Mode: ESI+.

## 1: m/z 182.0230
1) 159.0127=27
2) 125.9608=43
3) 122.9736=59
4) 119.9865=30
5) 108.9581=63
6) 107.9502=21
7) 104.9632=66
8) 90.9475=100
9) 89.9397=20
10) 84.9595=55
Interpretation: Reads as inorganic or metal-containing ion. Observed at 1521 s.

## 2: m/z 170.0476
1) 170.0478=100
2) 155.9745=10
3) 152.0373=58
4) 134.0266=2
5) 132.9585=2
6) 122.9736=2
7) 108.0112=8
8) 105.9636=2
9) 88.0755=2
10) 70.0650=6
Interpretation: Tentatively 2-(2-hydroxyethylamino)ethanesulfonic acid, O=S(=O)(O)CCNCCO (C4H11NO4S, [M+H]+). This spectrum alone may not be enough to confirm it. Observed at 1518 s.
Assigned peaks: 70.0650 = C4H8N+ (H4O4S lost); 108.0112 = C2H6NO2S+ (C2H6O2 lost); 152.0373 = C4H10NO3S+ (H2O lost); 170.0478 = C4H12NO4S+ (precursor)
Ranked candidates for C4H11NO4S [M+H]+: 2-(2-hydroxyethylamino)ethanesulfonic acid, O=S(=O)(O)CCNCCO 0.52; other 0.48

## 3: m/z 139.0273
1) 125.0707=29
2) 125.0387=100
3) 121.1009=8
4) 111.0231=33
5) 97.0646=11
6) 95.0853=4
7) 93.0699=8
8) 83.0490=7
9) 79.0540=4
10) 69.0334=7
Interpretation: Small ions: 69.0334 C4H5O+. No formula scored well. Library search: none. Observed at 1519 s.

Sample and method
Mass spectrometer: Q Exactive HF
Setting: river, Luxembourg monitoring
Material: river surface water
Extract: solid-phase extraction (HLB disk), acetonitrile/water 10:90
Method: LC-HRMS Q Exactive HF, positive mode
Title: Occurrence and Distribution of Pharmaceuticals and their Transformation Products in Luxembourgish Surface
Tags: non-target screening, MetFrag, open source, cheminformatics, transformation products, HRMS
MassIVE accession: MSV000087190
